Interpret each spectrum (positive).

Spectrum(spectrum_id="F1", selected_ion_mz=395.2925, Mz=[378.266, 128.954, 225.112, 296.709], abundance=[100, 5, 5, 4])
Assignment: Best ion formula, uncertain: C23H35N6+. This scan alone may not settle the call. Eluted at 8.4 min.
Peak assignments: 378.266 C23H32N5+

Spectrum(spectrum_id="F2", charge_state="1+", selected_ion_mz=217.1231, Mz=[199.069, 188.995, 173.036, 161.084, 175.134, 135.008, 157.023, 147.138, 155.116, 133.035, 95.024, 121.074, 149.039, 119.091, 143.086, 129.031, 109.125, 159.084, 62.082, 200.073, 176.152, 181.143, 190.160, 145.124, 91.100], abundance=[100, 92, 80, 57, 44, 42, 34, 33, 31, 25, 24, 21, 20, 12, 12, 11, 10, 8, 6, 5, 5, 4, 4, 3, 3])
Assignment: Best ion formula, uncertain: C14H17O2+. This scan alone may not settle the call. Some main peaks are unassigned, so the spectrum may be mixed. Eluted at 8.6 min.

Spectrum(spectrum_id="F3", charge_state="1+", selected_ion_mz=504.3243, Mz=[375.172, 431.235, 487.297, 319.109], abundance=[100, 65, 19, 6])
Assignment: Best ion formula, uncertain: C29H47NO4P+. Eluted at 9.2 min.
Peak assignments: 487.297 C29H44O4P+; 431.235 C25H36O4P+; 375.172 C21H28O4P+; 319.109 C17H20O4P+
Structure candidates for C29H43O4P [M+NH4]+, most likely first: CC(C)(C)c1cc2c(c(C(C)(C)C)c1)OP(=O)(O)Oc1c(cc(C(C)(C)C)cc1C(C)(C)C)C2, p=0.47; other, p=0.53

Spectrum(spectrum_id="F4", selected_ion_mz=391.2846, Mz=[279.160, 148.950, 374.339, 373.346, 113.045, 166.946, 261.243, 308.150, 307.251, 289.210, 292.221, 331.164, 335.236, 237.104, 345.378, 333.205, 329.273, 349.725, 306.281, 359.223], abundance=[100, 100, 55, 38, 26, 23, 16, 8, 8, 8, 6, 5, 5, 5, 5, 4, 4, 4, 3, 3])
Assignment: Ion C24H39O4+, likely [M+H]+ of C24H38O4; structure open. Some main peaks are unassigned, so the spectrum may be mixed. Eluted at 9.7 min.

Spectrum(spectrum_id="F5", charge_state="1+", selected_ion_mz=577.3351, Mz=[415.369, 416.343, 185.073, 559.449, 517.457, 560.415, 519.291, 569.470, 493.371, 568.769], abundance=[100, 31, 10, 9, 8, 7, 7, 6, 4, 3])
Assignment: The ion is C30H50NaO9+. This scan alone may not settle the call. Eluted at 8.7 min.

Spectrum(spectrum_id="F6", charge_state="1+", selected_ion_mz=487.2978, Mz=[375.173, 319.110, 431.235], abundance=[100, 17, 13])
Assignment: Tentatively CC(C)(C)c1cc2c(c(C(C)(C)C)c1)OP(=O)(O)Oc1c(cc(C(C)(C)C)cc1C(C)(C)C)C2 (C29H43O4P, [M+H]+). Eluted at 9.7 min.
Peak assignments: 431.235 C25H36O4P+; 375.173 C21H28O4P+; 319.110 C17H20O4P+
Structure candidates for C29H43O4P [M+H]+, most likely first: CC(C)(C)c1cc2c(c(C(C)(C)C)c1)OP(=O)(O)Oc1c(cc(C(C)(C)C)cc1C(C)(C)C)C2, p=0.53; CC(C)(C)c1ccc2c(C(C)(C)C)c1Cc1c(C(C)(C)C)ccc(c1C(C)(C)C)OP(=O)(O)O2, p=0.04; COP1(=O)Oc2c(cc(C(C)(C)C)cc2C(C)(C)C)-c2cc(C(C)(C)C)cc(C(C)(C)C)c2O1, p=0.04; CC(C)(C)c1cc2c(c(C(C)(C)C)c1)Cc1c(cc(C(C)(C)C)cc1C(C)(C)C)OP(=O)(O)O2, p=0.04; other, p=0.35

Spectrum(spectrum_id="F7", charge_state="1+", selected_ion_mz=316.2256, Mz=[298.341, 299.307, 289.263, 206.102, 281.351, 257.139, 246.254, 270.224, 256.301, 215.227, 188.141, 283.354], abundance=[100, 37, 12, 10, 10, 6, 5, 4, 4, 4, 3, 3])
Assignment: Best ion formula, uncertain: C18H31NNaO2+. Another ion of the same compound would help confirm this. Eluted at 8.6 min.

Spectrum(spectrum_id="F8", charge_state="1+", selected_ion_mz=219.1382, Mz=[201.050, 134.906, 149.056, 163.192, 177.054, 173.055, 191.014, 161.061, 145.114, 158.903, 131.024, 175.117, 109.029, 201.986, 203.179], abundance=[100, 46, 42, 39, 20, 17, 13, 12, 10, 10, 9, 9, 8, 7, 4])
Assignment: The ion is C14H19O2+. This scan alone may not settle the call. Some main peaks are unassigned, so the spectrum may be mixed. Eluted at 9.3 min.

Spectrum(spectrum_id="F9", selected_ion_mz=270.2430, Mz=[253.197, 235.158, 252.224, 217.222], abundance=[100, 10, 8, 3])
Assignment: The ion is C16H32NO2+. Some main peaks are unassigned, so the spectrum may be mixed. Eluted at 9.7 min.

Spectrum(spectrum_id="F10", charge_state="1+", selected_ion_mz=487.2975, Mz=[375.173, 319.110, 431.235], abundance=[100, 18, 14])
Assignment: Tentatively CC(C)(C)c1cc2c(c(C(C)(C)C)c1)OP(=O)(O)Oc1c(cc(C(C)(C)C)cc1C(C)(C)C)C2 (C29H43O4P, [M+H]+). Likely class: Organic phosphoric acids and derivatives. Eluted at 8.7 min.
Peak assignments: 431.235 C25H36O4P+; 375.173 C21H28O4P+; 319.110 C17H20O4P+
Structure candidates for C29H43O4P [M+H]+, most likely first: CC(C)(C)c1cc2c(c(C(C)(C)C)c1)OP(=O)(O)Oc1c(cc(C(C)(C)C)cc1C(C)(C)C)C2, p=0.54; CC(C)(C)c1ccc2c(C(C)(C)C)c1Cc1c(C(C)(C)C)ccc(c1C(C)(C)C)OP(=O)(O)O2, p=0.04; COP1(=O)Oc2c(cc(C(C)(C)C)cc2C(C)(C)C)-c2cc(C(C)(C)C)cc(C(C)(C)C)c2O1, p=0.04; CC(C)(C)c1cc2c(c(C(C)(C)C)c1)Cc1c(cc(C(C)(C)C)cc1C(C)(C)C)OP(=O)(O)O2, p=0.04; other, p=0.34

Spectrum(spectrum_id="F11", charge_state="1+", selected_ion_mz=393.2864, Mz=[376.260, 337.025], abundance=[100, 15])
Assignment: Best ion formula, uncertain: C21H37N4O3+. Eluted at 9.5 min.
Peak assignments: 376.260 C21H34N3O3+

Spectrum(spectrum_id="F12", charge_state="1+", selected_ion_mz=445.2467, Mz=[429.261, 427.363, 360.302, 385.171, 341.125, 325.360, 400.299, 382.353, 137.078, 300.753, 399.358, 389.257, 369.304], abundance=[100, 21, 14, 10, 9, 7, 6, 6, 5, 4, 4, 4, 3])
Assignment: Reads as siloxane background ion. This scan alone may not settle the call. Eluted at 9.2 min.

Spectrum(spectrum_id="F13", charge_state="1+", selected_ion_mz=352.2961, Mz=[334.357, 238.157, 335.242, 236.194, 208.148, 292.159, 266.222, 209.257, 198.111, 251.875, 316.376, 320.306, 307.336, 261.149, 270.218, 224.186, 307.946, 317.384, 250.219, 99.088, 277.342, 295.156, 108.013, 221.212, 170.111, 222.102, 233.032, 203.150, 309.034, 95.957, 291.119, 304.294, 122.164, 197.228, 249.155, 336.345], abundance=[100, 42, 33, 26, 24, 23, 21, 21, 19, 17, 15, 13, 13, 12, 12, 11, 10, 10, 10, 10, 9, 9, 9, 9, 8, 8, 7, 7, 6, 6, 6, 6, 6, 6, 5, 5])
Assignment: Best ion formula, uncertain: C20H38N3O2+. This scan alone may not settle the call. Some main peaks are unassigned, so the spectrum may be mixed. Eluted at 8.8 min.

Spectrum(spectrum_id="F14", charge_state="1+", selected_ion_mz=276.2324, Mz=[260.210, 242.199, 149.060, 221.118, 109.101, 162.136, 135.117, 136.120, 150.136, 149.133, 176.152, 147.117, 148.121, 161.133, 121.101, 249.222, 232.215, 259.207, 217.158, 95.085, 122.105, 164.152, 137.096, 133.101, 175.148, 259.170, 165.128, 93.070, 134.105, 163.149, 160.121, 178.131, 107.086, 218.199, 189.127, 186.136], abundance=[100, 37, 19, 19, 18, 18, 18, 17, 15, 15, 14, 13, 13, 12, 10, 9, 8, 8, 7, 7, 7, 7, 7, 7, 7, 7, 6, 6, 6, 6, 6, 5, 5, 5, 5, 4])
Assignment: The ion is C18H30NO+. This scan alone may not settle the call. Some main peaks are unassigned, so the spectrum may be mixed. Eluted at 8.7 min.

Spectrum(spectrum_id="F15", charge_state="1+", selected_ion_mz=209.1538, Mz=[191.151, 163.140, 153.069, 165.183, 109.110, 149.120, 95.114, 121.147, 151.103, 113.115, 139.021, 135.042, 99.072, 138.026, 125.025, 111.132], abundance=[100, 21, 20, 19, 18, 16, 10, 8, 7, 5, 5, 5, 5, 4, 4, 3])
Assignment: The ion is C13H21O2+. This scan alone may not settle the call. Some main peaks are unassigned, so the spectrum may be mixed. Eluted at 9.6 min.

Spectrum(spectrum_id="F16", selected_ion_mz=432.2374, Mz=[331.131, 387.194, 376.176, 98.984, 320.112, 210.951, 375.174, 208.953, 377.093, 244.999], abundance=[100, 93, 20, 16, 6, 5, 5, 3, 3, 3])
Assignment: Best ion formula, uncertain: C24H34NO6+. Another ion of the same compound would help confirm this. Some main peaks are unassigned, so the spectrum may be mixed. Eluted at 9.1 min.

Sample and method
Sample origin: Homo sapiens
Instrument: LTQ Orbitrap Velos
Preparation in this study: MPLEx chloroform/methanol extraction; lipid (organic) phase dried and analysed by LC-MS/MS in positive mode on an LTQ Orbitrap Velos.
Method: lipidomics, positive mode
Time: 12 hours
Material: Calu-3 2B4 cells
Treatment: mock infection
Dataset: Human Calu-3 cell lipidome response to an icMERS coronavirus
